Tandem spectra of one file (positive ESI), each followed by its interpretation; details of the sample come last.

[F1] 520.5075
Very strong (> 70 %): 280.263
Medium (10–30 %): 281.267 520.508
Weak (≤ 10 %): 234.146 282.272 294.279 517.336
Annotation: Best ion formula, uncertain: C34H66NO2+. This ion alone may not settle the call. Retention 853 s.
Annotated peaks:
520.508: C34H66NO2+ precursor
294.279: C19H36NO+
280.263: C18H34NO+

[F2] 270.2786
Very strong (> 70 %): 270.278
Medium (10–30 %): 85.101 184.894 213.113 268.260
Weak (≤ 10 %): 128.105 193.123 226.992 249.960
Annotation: Best ion formula, uncertain: C17H36NO+. Retention 856 s.

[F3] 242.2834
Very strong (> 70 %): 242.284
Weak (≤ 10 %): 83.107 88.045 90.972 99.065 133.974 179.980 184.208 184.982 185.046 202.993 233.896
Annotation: Best ion formula, uncertain: C16H36N+. Retention 858 s.

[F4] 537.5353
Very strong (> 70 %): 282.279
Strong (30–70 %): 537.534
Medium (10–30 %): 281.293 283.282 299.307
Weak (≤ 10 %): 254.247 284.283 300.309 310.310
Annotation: The ion is C34H69N2O2+. Retention 866 s.

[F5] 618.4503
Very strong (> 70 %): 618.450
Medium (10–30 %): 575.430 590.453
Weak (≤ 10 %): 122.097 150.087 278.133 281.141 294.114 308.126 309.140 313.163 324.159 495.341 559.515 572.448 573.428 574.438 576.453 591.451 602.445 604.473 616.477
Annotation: Best ion formula, uncertain: C40H60NO4+. Retention 866 s.

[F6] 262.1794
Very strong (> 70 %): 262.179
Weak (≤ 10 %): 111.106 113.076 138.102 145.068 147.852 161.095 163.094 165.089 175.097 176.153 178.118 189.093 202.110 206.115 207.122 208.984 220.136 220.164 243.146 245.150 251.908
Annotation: Best ion formula, uncertain: C16H24NO2+. Retention 867 s.

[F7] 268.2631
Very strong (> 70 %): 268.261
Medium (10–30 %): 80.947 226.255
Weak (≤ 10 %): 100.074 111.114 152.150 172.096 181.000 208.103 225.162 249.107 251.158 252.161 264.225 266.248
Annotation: Best ion formula, uncertain: C17H34NO+. This scan alone may not settle the call. Retention 872 s.

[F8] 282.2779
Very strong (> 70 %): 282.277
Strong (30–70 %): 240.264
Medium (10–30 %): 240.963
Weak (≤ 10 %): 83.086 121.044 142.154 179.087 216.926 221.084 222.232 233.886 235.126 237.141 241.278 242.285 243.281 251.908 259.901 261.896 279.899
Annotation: Best ion formula, uncertain: C18H36NO+. This scan alone may not settle the call. Retention 872 s.

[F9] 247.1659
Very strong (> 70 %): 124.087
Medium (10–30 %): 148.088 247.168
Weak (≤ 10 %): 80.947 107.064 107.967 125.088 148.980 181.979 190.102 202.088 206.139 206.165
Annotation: Best ion formula, uncertain: C12H19N6+. This scan alone may not settle the call. Retention 873 s.
Annotated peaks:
247.168: C12H19N6+ precursor
206.139: C10H16N5+ loss of C2H3N
124.087: C6H10N3+

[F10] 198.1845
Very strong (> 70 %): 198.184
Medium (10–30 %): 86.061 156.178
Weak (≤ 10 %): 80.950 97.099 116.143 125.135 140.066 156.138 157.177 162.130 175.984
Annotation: Best ion formula, uncertain: C12H24NO+. Retention 876 s.

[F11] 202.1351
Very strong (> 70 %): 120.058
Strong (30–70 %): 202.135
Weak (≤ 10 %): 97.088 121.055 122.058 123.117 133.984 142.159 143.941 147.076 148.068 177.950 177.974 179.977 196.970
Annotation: Best ion formula, uncertain: C11H21ClN+. This scan alone may not settle the call. Retention 877 s.
Annotated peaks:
202.135: C11H21ClN+ precursor
142.159: C9H20N+ loss of C2HCl
123.117: C9H15+ loss of C2H6ClN
120.058: C5H11ClN+ loss of C6H10

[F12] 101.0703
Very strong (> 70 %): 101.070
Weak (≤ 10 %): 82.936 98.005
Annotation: Best ion formula, uncertain: C4H9N2O+. Retention 878 s.

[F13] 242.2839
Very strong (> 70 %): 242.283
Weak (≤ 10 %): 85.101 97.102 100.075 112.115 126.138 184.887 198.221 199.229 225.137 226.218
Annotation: The ion is C16H36N+. Retention 878 s.

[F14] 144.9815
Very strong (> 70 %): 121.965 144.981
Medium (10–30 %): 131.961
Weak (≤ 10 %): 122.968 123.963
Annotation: Likely inorganic or metal-containing ion. Retention 878 s.

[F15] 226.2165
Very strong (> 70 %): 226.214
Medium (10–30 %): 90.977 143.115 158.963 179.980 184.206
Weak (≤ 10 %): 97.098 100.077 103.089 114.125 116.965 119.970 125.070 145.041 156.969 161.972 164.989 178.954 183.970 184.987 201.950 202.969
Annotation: Best ion formula, uncertain: C14H28NO+. This scan alone may not settle the call. Retention 880 s.

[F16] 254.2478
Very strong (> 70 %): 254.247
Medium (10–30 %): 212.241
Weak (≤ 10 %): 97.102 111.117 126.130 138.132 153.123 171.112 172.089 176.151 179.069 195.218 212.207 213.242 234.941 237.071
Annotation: The ion is C16H32NO+. This scan alone may not settle the call. Retention 881 s.

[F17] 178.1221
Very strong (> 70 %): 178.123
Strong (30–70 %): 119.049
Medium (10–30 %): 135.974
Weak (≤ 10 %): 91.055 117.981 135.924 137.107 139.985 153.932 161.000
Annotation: The ion is C11H16NO+. Retention 882 s.

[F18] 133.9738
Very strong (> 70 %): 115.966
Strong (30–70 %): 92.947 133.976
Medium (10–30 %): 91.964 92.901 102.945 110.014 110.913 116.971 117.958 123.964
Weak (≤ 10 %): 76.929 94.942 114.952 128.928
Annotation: Likely inorganic or metal-containing ion. Retention 884 s.

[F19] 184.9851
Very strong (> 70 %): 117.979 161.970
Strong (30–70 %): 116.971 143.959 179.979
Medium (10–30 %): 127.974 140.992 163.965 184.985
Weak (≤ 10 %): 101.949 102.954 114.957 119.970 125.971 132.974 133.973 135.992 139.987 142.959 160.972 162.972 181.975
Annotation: Likely inorganic or metal-containing ion. Retention 885 s.

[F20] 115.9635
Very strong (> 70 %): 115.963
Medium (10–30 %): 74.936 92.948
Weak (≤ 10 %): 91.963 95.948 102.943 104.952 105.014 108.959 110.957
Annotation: Likely inorganic or metal-containing ion. Retention 886 s.

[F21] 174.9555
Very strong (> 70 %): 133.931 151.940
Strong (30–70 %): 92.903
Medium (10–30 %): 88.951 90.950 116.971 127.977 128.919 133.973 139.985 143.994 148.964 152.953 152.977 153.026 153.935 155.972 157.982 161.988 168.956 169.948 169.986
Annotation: Likely inorganic or metal-containing ion. Retention 886 s.

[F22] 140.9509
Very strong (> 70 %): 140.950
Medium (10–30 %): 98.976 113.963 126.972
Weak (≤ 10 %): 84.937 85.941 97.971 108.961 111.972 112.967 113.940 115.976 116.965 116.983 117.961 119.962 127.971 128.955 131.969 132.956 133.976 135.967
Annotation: Likely inorganic or metal-containing ion. Retention 887 s.

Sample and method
Organism: Mus musculus
Acquired on: maXis
Dataset: CalTech murine model autism study
